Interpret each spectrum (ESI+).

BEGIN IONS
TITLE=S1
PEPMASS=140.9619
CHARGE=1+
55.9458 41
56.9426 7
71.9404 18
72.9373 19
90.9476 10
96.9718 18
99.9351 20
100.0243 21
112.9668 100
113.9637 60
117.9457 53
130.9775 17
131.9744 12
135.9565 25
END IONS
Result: Likely inorganic or metal-containing ion. Elutes at 0.2 min.

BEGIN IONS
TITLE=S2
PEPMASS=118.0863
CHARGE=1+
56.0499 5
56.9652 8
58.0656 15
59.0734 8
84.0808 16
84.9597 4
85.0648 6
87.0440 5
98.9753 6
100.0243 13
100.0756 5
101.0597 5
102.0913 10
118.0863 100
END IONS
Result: Composition C5H12NO2+; not identified further. Elutes at 0.2 min.

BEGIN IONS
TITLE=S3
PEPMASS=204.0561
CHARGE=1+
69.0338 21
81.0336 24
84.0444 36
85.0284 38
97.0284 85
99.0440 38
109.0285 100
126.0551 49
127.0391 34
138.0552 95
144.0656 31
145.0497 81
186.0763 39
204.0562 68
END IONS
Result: Small ions: 144.0656 C6H10NO3+, 127.0391 C6H7O3+, 126.0551 C6H8NO2+. Elutes at 0.3 min.

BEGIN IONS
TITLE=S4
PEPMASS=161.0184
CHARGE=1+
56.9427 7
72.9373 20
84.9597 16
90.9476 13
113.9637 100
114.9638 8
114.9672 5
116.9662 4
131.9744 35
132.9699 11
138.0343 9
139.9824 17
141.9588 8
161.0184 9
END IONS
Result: Likely inorganic or metal-containing ion. Elutes at 0.5 min.

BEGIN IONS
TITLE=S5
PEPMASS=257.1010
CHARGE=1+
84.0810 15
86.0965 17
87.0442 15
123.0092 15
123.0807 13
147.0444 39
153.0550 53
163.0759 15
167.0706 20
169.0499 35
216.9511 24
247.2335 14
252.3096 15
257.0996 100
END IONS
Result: Small ions: 169.0499 C8H9O4+, 167.0706 C9H11O3+, 153.0550 C8H9O3+, 123.0807 C8H11O+, 87.0442 C4H7O2+, 86.0965 C5H12N+, 84.0810 C5H10N+. Elutes at 0.5 min.

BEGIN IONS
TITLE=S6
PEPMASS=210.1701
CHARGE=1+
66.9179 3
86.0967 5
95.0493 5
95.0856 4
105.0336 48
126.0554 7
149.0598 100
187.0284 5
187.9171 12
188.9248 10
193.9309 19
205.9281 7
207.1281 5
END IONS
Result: No annotation. Elutes at 0.7 min.

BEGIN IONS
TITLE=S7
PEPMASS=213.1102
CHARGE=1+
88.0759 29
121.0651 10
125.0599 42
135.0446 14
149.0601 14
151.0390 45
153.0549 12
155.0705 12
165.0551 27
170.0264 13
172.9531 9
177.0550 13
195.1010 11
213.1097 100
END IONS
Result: Best ion formula, uncertain: C9H18NaO4+. This spectrum alone may not be enough to confirm it. Elutes at 1.1 min.

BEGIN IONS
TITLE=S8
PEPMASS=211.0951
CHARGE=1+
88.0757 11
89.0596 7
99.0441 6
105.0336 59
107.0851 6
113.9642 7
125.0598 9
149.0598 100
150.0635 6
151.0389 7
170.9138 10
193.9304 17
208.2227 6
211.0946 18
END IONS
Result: Small ions: 125.0598 C7H9O2+, 99.0441 C5H7O2+, 89.0596 C4H9O2+, 88.0757 C4H10NO+. Elutes at 1.2 min.

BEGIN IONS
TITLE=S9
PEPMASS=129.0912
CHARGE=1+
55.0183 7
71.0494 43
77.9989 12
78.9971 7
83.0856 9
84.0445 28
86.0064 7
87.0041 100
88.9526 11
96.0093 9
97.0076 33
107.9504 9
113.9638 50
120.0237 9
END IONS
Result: Likely formula C7H12O2 ([M+H]+, ion C7H13O2+). Much of the strong signal is not assigned to this ion. Elutes at 1.3 min.

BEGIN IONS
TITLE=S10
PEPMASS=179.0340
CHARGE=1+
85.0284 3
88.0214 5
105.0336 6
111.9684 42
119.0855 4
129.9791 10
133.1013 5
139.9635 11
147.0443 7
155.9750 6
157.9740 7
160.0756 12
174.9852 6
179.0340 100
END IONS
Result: Likely calcium adduct ion: CaC4H10N3ONa+. Elutes at 2.0 min.

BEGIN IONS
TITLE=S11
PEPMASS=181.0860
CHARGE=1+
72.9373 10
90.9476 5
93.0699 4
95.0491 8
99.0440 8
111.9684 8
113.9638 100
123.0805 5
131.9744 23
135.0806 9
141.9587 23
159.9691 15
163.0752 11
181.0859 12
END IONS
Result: Best ion formula, uncertain: C10H13O3+. Much of the strong signal is not assigned to this ion. Elutes at 2.2 min.

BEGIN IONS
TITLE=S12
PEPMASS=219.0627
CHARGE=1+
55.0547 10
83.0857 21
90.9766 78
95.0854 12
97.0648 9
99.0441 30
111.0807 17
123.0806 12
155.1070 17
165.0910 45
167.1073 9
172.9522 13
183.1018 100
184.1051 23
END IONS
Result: Composition C10H12NaO4+; not identified further. This ion alone may not settle the call. Much of the strong signal is not assigned to this ion. Elutes at 2.2 min.

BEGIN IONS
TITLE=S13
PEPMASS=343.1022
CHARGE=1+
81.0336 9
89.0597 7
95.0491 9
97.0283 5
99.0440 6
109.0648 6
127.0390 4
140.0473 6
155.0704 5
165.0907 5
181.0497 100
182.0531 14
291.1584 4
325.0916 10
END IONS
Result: Tentatively COc1cc(C(=O)OCC2OC(O)C(O)C(O)C2O)cc(OC)c1O or a related isomer (C15H20O10, [M+H-H2O]+). Elutes at 2.8 min.
Fragment ions: m/z 325.0916 C15H17O8+ (H2O lost) | m/z 181.0497 C9H9O4+ | m/z 165.0907 C10H13O2+ | m/z 155.0704 C8H11O3+ | m/z 127.0390 C6H7O3+ | m/z 109.0648 C7H9O+ | m/z 99.0440 C5H7O2+ | m/z 97.0283 C5H5O2+ | m/z 95.0491 C6H7O+ | m/z 89.0597 C4H9O2+ | m/z 81.0336 C5H5O+
Candidates for C15H20O10 [M+H-H2O]+, with the chance of each: COc1cc(C(=O)OCC2OC(O)C(O)C(O)C2O)cc(OC)c1O, p=0.55 | Benzoic acid + 1O, 2MeO, O-Hex, COc1cc(C(=O)OC2OC(CO)C(O)C(O)C2O)cc(OC)c1O, p=0.05 | something else, p=0.40

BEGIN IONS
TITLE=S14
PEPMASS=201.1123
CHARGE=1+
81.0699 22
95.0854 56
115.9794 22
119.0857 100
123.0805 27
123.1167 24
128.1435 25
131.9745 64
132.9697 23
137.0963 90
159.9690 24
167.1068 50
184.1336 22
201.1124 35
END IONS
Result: Likely formula C10H16O4 ([M+H]+, ion C10H17O4+). Elutes at 2.9 min.
Fragment ions: m/z 201.1124 precursor | m/z 137.0963 C9H13O+ (CH2O2 + H2O lost) | m/z 123.1167 C9H15+ (CH2O4 lost) | m/z 123.0805 C8H11O+ (C2H6O3 lost) | m/z 119.0857 C9H11+ (CH6O4 lost) | m/z 95.0854 C7H11+ | m/z 81.0699 C6H9+

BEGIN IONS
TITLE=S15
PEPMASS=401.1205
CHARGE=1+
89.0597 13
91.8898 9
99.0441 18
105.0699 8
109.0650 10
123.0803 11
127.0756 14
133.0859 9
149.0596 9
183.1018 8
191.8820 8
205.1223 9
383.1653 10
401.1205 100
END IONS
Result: Best ion formula, uncertain: C19H22NaO8+. Elutes at 3.0 min.
Fragment ions: m/z 401.1205 precursor | m/z 205.1223 C13H17O2+ | m/z 183.1018 C10H15O3+ | m/z 149.0596 C9H9O2+ | m/z 133.0859 C6H13O3+ | m/z 127.0756 C7H11O2+ | m/z 123.0803 C8H11O+ | m/z 109.0650 C7H9O+ | m/z 105.0699 C8H9+ | m/z 99.0441 C5H7O2+ | m/z 89.0597 C4H9O2+

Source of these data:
Species: Homo sapiens
MS platform: Q Exactive
Study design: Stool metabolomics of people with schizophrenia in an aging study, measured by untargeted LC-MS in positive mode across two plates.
Clinical group: schizophrenia
Method: positive mode, Q Exactive
Material: stool
Title: Schizophrenia and aging study
Tags: Metabolomics, Stool, LC/MS
